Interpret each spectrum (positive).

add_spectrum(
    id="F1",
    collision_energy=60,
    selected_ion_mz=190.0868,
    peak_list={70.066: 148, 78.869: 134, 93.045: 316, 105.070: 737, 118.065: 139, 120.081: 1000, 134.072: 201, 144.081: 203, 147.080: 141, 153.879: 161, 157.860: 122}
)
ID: Likely formula C11H11NO2 ([M+H]+, ion C11H12NO2+).
Peaks: m/z 70.066 C4H8N+; m/z 105.070 C8H9+ (loss of C3H3NO2); m/z 118.065 C8H8N+ (loss of C3H4O2); m/z 120.081 C8H10N+ (loss of C3H2O2); m/z 134.072 C9H10O+•; m/z 144.081 C10H10N+ (loss of CH2O2)

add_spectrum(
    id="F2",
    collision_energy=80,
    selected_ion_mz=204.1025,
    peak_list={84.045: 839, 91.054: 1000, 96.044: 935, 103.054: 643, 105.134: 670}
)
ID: Likely formula C12H13NO2 ([M+H]+, ion C12H14NO2+). This scan alone may not settle the call.
Peaks: m/z 84.045 C4H6NO+; m/z 91.054 C7H7+; m/z 96.044 C5H6NO+; m/z 103.054 C8H7+

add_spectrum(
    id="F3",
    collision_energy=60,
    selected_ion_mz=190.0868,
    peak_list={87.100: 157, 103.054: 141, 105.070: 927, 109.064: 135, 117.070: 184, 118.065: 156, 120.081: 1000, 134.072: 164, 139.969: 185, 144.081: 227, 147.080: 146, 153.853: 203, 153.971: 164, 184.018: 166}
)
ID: Likely formula C11H11NO2 ([M+H]+, ion C11H12NO2+).
Peaks: m/z 103.054 C8H7+ (loss of C3H5NO2); m/z 105.070 C8H9+ (loss of C3H3NO2); m/z 109.064 C7H9O+ (loss of C4H3NO); m/z 117.070 C9H9+ (loss of C2H3NO2); m/z 118.065 C8H8N+ (loss of C3H4O2); m/z 120.081 C8H10N+ (loss of C3H2O2); m/z 144.081 C10H10N+ (loss of CH2O2); m/z 147.080 C10H11O+ (loss of HNCO)

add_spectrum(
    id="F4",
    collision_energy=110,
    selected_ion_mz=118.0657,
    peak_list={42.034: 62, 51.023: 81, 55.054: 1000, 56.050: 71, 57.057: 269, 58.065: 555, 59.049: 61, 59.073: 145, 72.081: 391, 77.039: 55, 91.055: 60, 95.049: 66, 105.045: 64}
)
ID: Ion formula C8H8N+; adduct and structure open.

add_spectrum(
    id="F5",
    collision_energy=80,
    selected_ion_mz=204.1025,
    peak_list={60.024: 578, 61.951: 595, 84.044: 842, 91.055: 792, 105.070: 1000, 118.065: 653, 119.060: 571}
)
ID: Likely formula C12H13NO2 ([M+H]+, ion C12H14NO2+). This scan alone may not settle the call.
Peaks: m/z 84.044 C4H6NO+; m/z 91.055 C7H7+; m/z 105.070 C8H9+ (loss of C4H5NO2); m/z 118.065 C8H8N+ (loss of C4H6O2)

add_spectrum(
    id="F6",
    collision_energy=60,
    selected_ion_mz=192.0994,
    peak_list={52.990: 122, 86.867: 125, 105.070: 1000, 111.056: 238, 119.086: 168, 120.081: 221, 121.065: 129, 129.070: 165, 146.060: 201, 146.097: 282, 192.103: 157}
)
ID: By mass alone: 120.081 C8H10N+.

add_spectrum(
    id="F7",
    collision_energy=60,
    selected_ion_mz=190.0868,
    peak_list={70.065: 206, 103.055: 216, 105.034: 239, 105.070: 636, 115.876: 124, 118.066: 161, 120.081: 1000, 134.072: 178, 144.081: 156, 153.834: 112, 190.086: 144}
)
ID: Likely formula C11H11NO2 ([M+H]+, ion C11H12NO2+).
Peaks: m/z 70.065 C4H8N+; m/z 103.055 C8H7+ (loss of C3H5NO2); m/z 105.034 C7H5O+ (loss of C4H7NO); m/z 105.070 C8H9+ (loss of C3H3NO2); m/z 118.066 C8H8N+ (loss of C3H4O2); m/z 120.081 C8H10N+ (loss of C3H2O2); m/z 144.081 C10H10N+ (loss of CH2O2); m/z 190.086 C11H12NO2+ (precursor)

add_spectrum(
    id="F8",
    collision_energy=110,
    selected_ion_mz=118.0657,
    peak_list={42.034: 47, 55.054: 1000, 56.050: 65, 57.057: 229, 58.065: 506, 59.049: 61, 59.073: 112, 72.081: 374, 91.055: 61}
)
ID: Ion formula C8H8N+; adduct and structure open.

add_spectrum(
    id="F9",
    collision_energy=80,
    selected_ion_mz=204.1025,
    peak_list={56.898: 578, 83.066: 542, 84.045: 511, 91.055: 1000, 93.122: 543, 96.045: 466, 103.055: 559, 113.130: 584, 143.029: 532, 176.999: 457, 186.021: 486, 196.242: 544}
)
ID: Ion formula probably C12H14NO2+. This scan alone may not settle the call. Some main peaks are unassigned, so the spectrum may be mixed.

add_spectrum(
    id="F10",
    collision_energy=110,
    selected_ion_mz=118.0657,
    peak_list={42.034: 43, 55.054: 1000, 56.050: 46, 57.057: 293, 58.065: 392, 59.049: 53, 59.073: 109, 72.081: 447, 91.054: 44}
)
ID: Ion formula C8H8N+; adduct and structure open.

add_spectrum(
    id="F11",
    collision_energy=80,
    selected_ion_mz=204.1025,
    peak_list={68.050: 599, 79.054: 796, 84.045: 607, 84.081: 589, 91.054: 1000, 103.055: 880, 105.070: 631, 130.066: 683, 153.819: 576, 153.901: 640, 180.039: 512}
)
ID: Likely formula C12H13NO2 ([M+H]+, ion C12H14NO2+). This scan alone may not settle the call.
Peaks: m/z 68.050 C4H6N+; m/z 79.054 C6H7+; m/z 84.045 C4H6NO+; m/z 84.081 C5H10N+; m/z 91.054 C7H7+; m/z 103.055 C8H7+; m/z 105.070 C8H9+ (loss of C4H5NO2); m/z 130.066 C9H8N+ (loss of C3H6O2)

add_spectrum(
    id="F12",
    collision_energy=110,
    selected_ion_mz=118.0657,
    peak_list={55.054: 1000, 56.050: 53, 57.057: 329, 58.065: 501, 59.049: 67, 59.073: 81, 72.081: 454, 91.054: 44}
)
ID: Ion formula C8H8N+; adduct and structure open.

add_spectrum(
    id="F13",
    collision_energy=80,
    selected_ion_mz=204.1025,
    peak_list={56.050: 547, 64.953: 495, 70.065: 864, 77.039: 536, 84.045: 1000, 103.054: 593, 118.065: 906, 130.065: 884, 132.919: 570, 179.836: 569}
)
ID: Likely formula C12H13NO2 ([M+H]+, ion C12H14NO2+). This scan alone may not settle the call.
Peaks: m/z 56.050 C3H6N+; m/z 70.065 C4H8N+; m/z 77.039 C6H5+; m/z 84.045 C4H6NO+; m/z 103.054 C8H7+; m/z 118.065 C8H8N+ (loss of C4H6O2); m/z 130.065 C9H8N+ (loss of C3H6O2)

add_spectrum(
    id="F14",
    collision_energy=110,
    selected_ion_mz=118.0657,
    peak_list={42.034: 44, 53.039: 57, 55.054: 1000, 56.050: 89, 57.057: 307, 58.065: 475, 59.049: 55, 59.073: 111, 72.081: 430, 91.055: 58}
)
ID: Ion formula C8H8N+; adduct and structure open.

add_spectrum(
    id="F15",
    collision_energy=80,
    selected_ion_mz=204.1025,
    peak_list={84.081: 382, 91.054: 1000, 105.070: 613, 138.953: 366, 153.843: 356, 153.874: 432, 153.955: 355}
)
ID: Likely formula C12H13NO2 ([M+H]+, ion C12H14NO2+). This scan alone may not settle the call.
Peaks: m/z 84.081 C5H10N+; m/z 91.054 C7H7+; m/z 105.070 C8H9+ (loss of C4H5NO2)

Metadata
Organism or sample type: Bacteroides uniformis
Mass spectrometer: Thermo Orbitrap Exploris 480
Study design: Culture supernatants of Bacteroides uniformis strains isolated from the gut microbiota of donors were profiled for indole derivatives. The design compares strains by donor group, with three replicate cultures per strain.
Sample metadata: strain: strain H3; medium: tryptic soy broth; material: culture supernatant; sample source: Human gut bacteria; chromatography: Reversed phase; CORTECS UPLC T3 (50 x 2.1mm, 1.6um)
Study: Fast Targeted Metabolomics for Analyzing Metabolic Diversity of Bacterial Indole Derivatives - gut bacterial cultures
